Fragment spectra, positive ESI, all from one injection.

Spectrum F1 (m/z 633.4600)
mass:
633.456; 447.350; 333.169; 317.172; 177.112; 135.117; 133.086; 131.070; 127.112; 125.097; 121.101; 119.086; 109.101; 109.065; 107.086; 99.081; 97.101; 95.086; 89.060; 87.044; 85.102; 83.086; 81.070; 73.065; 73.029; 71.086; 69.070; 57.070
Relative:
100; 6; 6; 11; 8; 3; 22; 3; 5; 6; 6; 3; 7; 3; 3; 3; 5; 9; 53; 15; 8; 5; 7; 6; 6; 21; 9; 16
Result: Low-mass fragments fit 135.117 C10H15+, 127.112 C8H15O+, 121.101 C9H13+, 119.086 C9H11+, 109.101 C8H13+, 107.086 C8H11+, 97.101 C7H13+, 95.086 C7H11+, 89.060 C4H9O2+, 87.044 C4H7O2+, 85.102 C6H13+, 83.086 C6H11+, 81.070 C6H9+, 73.065 C4H9O+, 73.029 C3H5O2+, 71.086 C5H11+, 69.070 C5H9+, 57.070 C4H9+. Commonly read as 89.060 (polyethylene glycol unit), though other structures fit. No confident formula. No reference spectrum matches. tR 288 s.

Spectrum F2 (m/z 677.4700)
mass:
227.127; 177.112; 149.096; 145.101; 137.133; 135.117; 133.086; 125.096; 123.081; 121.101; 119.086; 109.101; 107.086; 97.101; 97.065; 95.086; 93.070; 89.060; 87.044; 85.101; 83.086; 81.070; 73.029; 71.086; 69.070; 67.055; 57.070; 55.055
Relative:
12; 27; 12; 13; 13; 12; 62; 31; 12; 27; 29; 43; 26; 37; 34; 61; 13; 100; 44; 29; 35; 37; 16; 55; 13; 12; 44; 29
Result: Low-mass fragments fit 145.101 C11H13+, 137.133 C10H17+, 135.117 C10H15+, 121.101 C9H13+, 119.086 C9H11+, 109.101 C8H13+, 107.086 C8H11+, 97.101 C7H13+, 95.086 C7H11+, 93.070 C7H9+, 89.060 C4H9O2+, 87.044 C4H7O2+, 85.101 C6H13+, 83.086 C6H11+, 81.070 C6H9+, 73.029 C3H5O2+, 71.086 C5H11+, 69.070 C5H9+, 67.055 C5H7+, 57.070 C4H9+, 55.055 C4H7+. Commonly read as 89.060 (polyethylene glycol unit), though other structures fit. No confident formula. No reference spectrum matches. tR 288 s.

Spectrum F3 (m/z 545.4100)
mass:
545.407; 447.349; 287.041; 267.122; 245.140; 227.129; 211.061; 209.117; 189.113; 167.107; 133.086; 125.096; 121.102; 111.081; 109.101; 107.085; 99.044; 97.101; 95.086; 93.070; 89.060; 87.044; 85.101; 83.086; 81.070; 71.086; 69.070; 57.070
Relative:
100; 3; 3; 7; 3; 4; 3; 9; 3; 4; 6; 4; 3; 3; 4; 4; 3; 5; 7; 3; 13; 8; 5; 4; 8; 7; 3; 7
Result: Low-mass fragments fit 121.102 C9H13+, 111.081 C7H11O+, 109.101 C8H13+, 107.085 C8H11+, 97.101 C7H13+, 95.086 C7H11+, 93.070 C7H9+, 89.060 C4H9O2+, 87.044 C4H7O2+, 85.101 C6H13+, 83.086 C6H11+, 81.070 C6H9+, 71.086 C5H11+, 69.070 C5H9+, 57.070 C4H9+. Commonly read as 89.060 (polyethylene glycol unit), though other structures fit. No confident formula. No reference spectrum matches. tR 289 s.

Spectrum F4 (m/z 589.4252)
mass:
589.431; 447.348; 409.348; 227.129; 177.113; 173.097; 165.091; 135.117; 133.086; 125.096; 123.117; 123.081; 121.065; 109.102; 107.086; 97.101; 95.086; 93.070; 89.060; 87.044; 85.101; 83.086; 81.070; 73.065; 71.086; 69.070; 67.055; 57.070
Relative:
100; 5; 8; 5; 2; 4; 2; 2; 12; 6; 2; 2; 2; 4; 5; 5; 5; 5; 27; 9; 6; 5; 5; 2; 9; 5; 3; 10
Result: Ion formula probably C30H62NaO9+. Another ion of the same compound would help confirm this. (p = 0.71). tR 289 s.
Annotated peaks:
  589.431 = C30H62NaO9+ precursor
  447.348 = C28H47O4+
  227.129 = C12H19O4+
  177.113 = C8H17O4+
  173.097 = C12H13O+
  165.091 = C10H13O2+
  135.117 = C10H15+
  133.086 = C6H13O3+
  123.117 = C9H15+
  121.065 = C8H9O+
  109.102 = C8H13+
  107.086 = C8H11+
  97.101 = C7H13+
  95.086 = C7H11+
  93.070 = C7H9+
  89.060 = C4H9O2+
  87.044 = C4H7O2+
  85.101 = C6H13+
  83.086 = C6H11+
  81.070 = C6H9+
  73.065 = C4H9O+
  71.086 = C5H11+
  69.070 = C5H9+
  67.055 = C5H7+
  57.070 = C4H9+

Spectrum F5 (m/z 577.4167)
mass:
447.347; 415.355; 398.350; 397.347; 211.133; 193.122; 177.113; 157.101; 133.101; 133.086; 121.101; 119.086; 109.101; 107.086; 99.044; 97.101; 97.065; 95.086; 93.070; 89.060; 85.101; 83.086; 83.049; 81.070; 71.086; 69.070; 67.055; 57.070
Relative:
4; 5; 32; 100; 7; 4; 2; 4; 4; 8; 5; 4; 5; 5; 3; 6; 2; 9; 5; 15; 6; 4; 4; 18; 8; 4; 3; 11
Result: Low-mass fragments fit 121.101 C9H13+, 109.101 C8H13+, 97.101 C7H13+, 95.086 C7H11+, 89.060 C4H9O2+, 85.101 C6H13+, 81.070 C6H9+, 71.086 C5H11+, 57.070 C4H9+. No confident formula. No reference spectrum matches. tR 290 s.

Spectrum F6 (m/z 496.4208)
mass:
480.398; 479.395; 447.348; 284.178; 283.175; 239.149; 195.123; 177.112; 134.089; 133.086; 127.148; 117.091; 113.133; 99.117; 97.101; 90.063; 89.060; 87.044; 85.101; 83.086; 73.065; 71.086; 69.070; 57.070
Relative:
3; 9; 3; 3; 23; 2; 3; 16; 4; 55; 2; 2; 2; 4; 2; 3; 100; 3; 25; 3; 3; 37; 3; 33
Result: [M+NH4]+ of C26H54O7; a weak lead is 3,6,9,12,15,18-Hexaoxadotriacontan-1-ol, CCCCCCCCCCCCCCOCCOCCOCCOCCOCCOCCO or something close to it. Likely class: Organooxygen compounds. (p = 0.58). tR 290 s.
Candidates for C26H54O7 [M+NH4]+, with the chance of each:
  3,6,9,12,15,18-Hexaoxadotriacontan-1-ol, CCCCCCCCCCCCCCOCCOCCOCCOCCOCCOCCO (58%)
  other (42%)
Annotated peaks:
  479.395 = C26H55O7+ (NH3 lost)
  283.175 = C12H27O7+
  85.101 = C6H13+
  71.086 = C5H11+
  57.070 = C4H9+

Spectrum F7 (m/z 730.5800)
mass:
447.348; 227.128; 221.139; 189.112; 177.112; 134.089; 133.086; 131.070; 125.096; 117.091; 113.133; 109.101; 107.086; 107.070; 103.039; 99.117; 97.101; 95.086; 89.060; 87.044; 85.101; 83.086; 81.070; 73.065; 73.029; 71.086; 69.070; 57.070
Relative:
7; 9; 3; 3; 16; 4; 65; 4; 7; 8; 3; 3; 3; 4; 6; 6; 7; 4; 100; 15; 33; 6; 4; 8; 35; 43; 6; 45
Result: Low-mass fragments fit 103.039 C4H7O3+, 99.117 C7H15+, 97.101 C7H13+, 89.060 C4H9O2+, 87.044 C4H7O2+, 85.101 C6H13+, 83.086 C6H11+, 73.029 C3H5O2+, 71.086 C5H11+, 69.070 C5H9+, 57.070 C4H9+. Commonly read as 89.060 (polyethylene glycol unit), though other structures fit. Tentative formulas, best first: C41H80NO9+ (score 0.33, explains 97%). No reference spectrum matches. tR 290 s.

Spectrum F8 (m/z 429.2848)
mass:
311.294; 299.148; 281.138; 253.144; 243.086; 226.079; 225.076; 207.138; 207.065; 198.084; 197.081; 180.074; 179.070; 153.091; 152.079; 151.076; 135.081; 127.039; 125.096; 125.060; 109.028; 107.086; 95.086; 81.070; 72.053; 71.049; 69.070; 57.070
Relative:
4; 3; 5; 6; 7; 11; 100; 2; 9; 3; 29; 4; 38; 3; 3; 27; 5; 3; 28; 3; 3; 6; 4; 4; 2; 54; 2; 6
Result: Ion C23H41O7+, likely [M+H]+ of C23H40O7; structure open. (p = 0.89). tR 291 s.
Annotated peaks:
  253.144 = C14H21O4+
  243.086 = C11H15O6+
  225.076 = C11H13O5+
  207.065 = C11H11O4+
  197.081 = C10H13O4+
  179.070 = C10H11O3+
  151.076 = C9H11O2+
  135.081 = C9H11O+
  107.086 = C8H11+
  95.086 = C7H11+
  71.049 = C4H7O+
  57.070 = C4H9+

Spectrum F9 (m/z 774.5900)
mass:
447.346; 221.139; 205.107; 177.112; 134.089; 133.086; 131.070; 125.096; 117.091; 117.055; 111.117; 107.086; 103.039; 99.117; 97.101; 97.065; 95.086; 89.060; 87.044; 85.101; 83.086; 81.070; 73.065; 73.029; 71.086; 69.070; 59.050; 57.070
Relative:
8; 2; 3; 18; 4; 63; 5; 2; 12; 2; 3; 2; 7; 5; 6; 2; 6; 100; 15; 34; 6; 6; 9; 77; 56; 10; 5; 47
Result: Ion C39H84NO13+, likely [M+NH4]+ of C39H80O13; structure open. (p = 0.78). tR 291 s.
Candidates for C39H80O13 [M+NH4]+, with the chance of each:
  CCCCCCCCCCCCCCCOCCOCCOCCOCCOCCOCCOCCOCCOCCOCCOCCOCCO (8%)
  CCCCCCCCCCCCCOCC(C)OCC(C)OCCOCCOCCOCCOCCOCCOCCOCCOCCOCCO (in silico) (3%)
  CCCCCCCCCCCCOCC(C)OCC(C)OCC(C)OCCOCCOCCOCCOCCOCCOCCOCCOCCO (in silico) (3%)
  other (86%)
Annotated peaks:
  177.112 = C8H17O4+
  133.086 = C6H13O3+
  131.070 = C6H11O3+
  117.091 = C6H13O2+
  103.039 = C4H7O3+
  99.117 = C7H15+
  97.101 = C7H13+
  95.086 = C7H11+
  89.060 = C4H9O2+
  87.044 = C4H7O2+
  85.101 = C6H13+
  83.086 = C6H11+
  81.070 = C6H9+
  73.065 = C4H9O+
  73.029 = C3H5O2+
  71.086 = C5H11+
  69.070 = C5H9+
  59.050 = C3H7O+
  57.070 = C4H9+

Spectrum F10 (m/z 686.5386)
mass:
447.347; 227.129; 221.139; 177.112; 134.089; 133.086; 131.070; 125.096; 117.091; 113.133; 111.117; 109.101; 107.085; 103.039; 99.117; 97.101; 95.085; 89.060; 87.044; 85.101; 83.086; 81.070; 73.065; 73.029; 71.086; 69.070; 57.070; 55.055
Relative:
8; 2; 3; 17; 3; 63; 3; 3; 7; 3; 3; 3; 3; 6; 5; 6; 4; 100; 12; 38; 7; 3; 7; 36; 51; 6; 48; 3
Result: [M+NH4]+ of C35H72O11; a weak lead is CCCCCCCCCCCCCCCOCCOCCOCCOCCOCCOCCOCCOCCOCCOCCO or something close to it. (p = 0.53). tR 291 s.
Candidates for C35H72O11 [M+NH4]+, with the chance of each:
  CCCCCCCCCCCCCCCOCCOCCOCCOCCOCCOCCOCCOCCOCCOCCO (40%)
  other (60%)
Annotated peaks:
  177.112 = C8H17O4+
  133.086 = C6H13O3+
  117.091 = C6H13O2+
  103.039 = C4H7O3+
  99.117 = C7H15+
  97.101 = C7H13+
  89.060 = C4H9O2+
  87.044 = C4H7O2+
  85.101 = C6H13+
  83.086 = C6H11+
  73.065 = C4H9O+
  73.029 = C3H5O2+
  71.086 = C5H11+
  69.070 = C5H9+
  57.070 = C4H9+

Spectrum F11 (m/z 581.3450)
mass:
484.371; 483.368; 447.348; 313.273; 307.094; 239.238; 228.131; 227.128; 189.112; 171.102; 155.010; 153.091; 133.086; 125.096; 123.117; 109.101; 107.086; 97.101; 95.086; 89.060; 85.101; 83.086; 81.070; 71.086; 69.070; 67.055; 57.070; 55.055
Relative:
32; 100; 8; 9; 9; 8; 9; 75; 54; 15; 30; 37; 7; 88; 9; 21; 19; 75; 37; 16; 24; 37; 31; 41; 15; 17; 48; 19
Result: Likely the lipid PA 25:1;O2 (C28H53O10P, [M+H]+). (p = 0.85). tR 292 s.
Annotated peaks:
  483.368 = C28H51O6+ (H3PO4 lost)
  313.273 = C19H37O3+
  307.094 = C12H20O7P+
  239.238 = C16H31O+
  227.128 = C12H19O4+
  189.112 = C9H17O4+
  171.102 = C9H15O3+
  155.010 = C3H8O5P+
  153.091 = C9H13O2+
  133.086 = C6H13O3+
  123.117 = C9H15+
  109.101 = C8H13+
  107.086 = C8H11+
  97.101 = C7H13+
  95.086 = C7H11+
  89.060 = C4H9O2+
  85.101 = C6H13+
  83.086 = C6H11+
  81.070 = C6H9+
  71.086 = C5H11+
  69.070 = C5H9+
  67.055 = C5H7+
  57.070 = C4H9+
  55.055 = C4H7+

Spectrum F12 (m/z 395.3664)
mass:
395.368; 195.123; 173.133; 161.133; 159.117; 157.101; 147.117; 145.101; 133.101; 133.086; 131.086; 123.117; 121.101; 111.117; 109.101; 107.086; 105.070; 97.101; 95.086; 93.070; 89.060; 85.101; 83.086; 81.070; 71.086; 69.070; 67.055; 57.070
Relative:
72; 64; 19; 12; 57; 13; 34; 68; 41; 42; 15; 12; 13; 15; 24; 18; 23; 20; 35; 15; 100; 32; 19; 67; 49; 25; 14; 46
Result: Ion formula probably C29H47+. (p = 0.57). tR 292 s.
Annotated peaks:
  395.368 = C29H47+ precursor
  173.133 = C13H17+
  161.133 = C12H17+
  159.117 = C12H15+
  157.101 = C12H13+
  147.117 = C11H15+
  145.101 = C11H13+
  133.101 = C10H13+
  131.086 = C10H11+
  123.117 = C9H15+
  121.101 = C9H13+
  111.117 = C8H15+
  109.101 = C8H13+
  107.086 = C8H11+
  105.070 = C8H9+
  97.101 = C7H13+
  95.086 = C7H11+
  93.070 = C7H9+
  85.101 = C6H13+
  83.086 = C6H11+
  81.070 = C6H9+
  71.086 = C5H11+
  69.070 = C5H9+
  67.055 = C5H7+
  57.070 = C4H9+

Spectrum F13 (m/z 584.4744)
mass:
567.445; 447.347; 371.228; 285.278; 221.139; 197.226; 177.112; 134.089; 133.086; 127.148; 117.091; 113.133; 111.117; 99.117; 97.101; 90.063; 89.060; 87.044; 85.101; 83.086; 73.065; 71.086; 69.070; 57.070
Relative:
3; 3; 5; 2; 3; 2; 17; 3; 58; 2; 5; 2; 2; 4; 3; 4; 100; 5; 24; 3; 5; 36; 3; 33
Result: [M+NH4]+ of C30H62O9; a weak lead is CCCCCCCCCCCCCCOCCOCCOCCOCCOCCOCCOCCOCCO or something close to it. Likely class: Organooxygen compounds. (p = 0.51). tR 292 s.
Candidates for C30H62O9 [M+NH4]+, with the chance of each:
  CCCCCCCCCCCCCCOCCOCCOCCOCCOCCOCCOCCOCCO (51%)
  other (49%)
Annotated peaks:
  371.228 = C16H35O9+
  177.112 = C8H17O4+
  133.086 = C6H13O3+
  117.091 = C6H13O2+
  89.060 = C4H9O2+
  87.044 = C4H7O2+
  85.101 = C6H13+
  73.065 = C4H9O+
  71.086 = C5H11+
  57.070 = C4H9+

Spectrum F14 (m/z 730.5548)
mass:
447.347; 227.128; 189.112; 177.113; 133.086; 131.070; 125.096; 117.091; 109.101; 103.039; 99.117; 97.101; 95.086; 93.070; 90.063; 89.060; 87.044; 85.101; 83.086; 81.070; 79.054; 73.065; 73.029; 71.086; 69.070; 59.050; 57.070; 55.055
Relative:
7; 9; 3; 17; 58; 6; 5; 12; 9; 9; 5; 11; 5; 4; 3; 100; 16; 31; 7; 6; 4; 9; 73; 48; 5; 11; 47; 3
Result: Low-mass fragments fit 109.101 C8H13+, 103.039 C4H7O3+, 97.101 C7H13+, 89.060 C4H9O2+, 87.044 C4H7O2+, 85.101 C6H13+, 83.086 C6H11+, 81.070 C6H9+, 73.029 C3H5O2+, 71.086 C5H11+, 69.070 C5H9+, 59.050 C3H7O+, 57.070 C4H9+. Commonly read as 89.060 (polyethylene glycol unit), though other structures fit. No confident formula. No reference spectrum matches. tR 293 s.

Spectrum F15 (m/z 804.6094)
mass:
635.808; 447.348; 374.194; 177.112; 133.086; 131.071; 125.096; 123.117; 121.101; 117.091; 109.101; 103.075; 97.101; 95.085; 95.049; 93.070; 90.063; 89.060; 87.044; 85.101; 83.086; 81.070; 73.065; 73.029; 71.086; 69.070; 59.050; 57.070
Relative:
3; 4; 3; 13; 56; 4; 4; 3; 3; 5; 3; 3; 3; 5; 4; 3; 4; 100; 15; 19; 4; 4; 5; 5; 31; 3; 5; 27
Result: [M+NH4]+ of C40H82O14; a weak lead is CCCCCCCCCCCCCCOCCOCCOCCOCCOCCOCCOCCOCCOCCOCCOCCOCCOCCO or something close to it. Likely class: Organooxygen compounds. (p = 0.51). tR 294 s.
Candidates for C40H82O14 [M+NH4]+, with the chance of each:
  CCCCCCCCCCCCCCOCCOCCOCCOCCOCCOCCOCCOCCOCCOCCOCCOCCOCCO (37%)
  other (63%)
Annotated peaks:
  177.112 = C8H17O4+
  133.086 = C6H13O3+
  117.091 = C6H13O2+
  95.085 = C7H11+
  89.060 = C4H9O2+
  87.044 = C4H7O2+
  85.101 = C6H13+
  83.086 = C6H11+
  73.065 = C4H9O+
  73.029 = C3H5O2+
  71.086 = C5H11+
  59.050 = C3H7O+
  57.070 = C4H9+

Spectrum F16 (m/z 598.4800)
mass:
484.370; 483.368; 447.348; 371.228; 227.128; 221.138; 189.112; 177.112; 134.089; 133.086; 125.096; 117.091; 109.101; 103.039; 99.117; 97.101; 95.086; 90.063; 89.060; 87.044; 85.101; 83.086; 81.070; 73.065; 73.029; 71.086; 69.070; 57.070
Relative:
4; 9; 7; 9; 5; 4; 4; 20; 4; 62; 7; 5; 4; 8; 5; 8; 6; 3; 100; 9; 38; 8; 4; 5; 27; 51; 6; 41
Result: Low-mass fragments fit 103.039 C4H7O3+, 99.117 C7H15+, 97.101 C7H13+, 95.086 C7H11+, 89.060 C4H9O2+, 87.044 C4H7O2+, 85.101 C6H13+, 83.086 C6H11+, 73.029 C3H5O2+, 71.086 C5H11+, 69.070 C5H9+, 57.070 C4H9+. Commonly read as 89.060 (polyethylene glycol unit), though other structures fit. No confident formula. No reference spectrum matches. tR 294 s.

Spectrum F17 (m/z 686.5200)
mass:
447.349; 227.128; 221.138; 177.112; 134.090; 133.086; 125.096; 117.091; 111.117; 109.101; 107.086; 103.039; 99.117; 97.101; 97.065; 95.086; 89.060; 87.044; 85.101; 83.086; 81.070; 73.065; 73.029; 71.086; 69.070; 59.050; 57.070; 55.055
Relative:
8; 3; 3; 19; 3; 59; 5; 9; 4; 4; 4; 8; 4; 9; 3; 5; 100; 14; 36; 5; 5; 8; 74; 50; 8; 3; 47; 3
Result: Low-mass fragments fit 103.039 C4H7O3+, 97.101 C7H13+, 89.060 C4H9O2+, 87.044 C4H7O2+, 85.101 C6H13+, 81.070 C6H9+, 73.029 C3H5O2+, 71.086 C5H11+, 69.070 C5H9+, 57.070 C4H9+. Commonly read as 89.060 (polyethylene glycol unit), though other structures fit. Tentative formulas, best first: C38H72NO9+ (score 0.48, explains 97%). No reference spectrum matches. tR 294 s.

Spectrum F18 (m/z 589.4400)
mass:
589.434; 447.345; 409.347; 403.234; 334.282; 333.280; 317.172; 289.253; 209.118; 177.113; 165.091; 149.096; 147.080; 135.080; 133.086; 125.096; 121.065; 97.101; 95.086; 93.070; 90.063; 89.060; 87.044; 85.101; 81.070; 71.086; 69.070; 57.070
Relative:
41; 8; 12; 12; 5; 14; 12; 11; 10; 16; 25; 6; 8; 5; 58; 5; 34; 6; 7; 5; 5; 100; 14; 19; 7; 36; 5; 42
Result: Low-mass fragments fit 149.096 C10H13O+, 97.101 C7H13+, 95.086 C7H11+, 93.070 C7H9+, 89.060 C4H9O2+, 87.044 C4H7O2+, 85.101 C6H13+, 81.070 C6H9+, 71.086 C5H11+, 69.070 C5H9+, 57.070 C4H9+. Commonly read as 89.060 (polyethylene glycol unit), though other structures fit. Tentative formulas, best first: C31H61N2O8+ (score 0.14, explains 96%). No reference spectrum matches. tR 294 s.

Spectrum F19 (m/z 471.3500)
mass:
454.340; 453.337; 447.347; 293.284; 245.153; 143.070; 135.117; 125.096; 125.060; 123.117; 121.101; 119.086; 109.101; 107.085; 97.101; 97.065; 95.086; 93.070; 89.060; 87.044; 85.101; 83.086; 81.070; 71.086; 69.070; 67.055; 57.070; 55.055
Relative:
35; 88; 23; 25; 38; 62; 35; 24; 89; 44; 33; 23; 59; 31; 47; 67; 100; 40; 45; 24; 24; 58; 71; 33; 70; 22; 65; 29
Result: Ion formula probably C30H47O4+. This scan alone may not settle the call. (p = 0.65). tR 294 s.
Annotated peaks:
  453.337 = C30H45O3+ (H2O lost)
  293.284 = C20H37O+
  245.153 = C16H21O2+
  143.070 = C7H11O3+
  135.117 = C10H15+
  125.060 = C7H9O2+
  123.117 = C9H15+
  121.101 = C9H13+
  119.086 = C9H11+
  109.101 = C8H13+
  107.085 = C8H11+
  97.101 = C7H13+
  97.065 = C6H9O+
  95.086 = C7H11+
  93.070 = C7H9+
  87.044 = C4H7O2+
  85.101 = C6H13+
  83.086 = C6H11+
  81.070 = C6H9+
  71.086 = C5H11+
  69.070 = C5H9+
  67.055 = C5H7+
  57.070 = C4H9+
  55.055 = C4H7+

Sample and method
Organism or sample type: Homo sapiens
Mass spectrometer: Q Exactive
Study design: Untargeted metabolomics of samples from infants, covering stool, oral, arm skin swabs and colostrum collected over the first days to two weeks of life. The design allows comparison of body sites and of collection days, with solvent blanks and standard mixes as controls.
Extract: ethanol-water (9:1)
Time: day 1
Method: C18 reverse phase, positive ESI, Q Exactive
Material: arm skin swab
MassIVE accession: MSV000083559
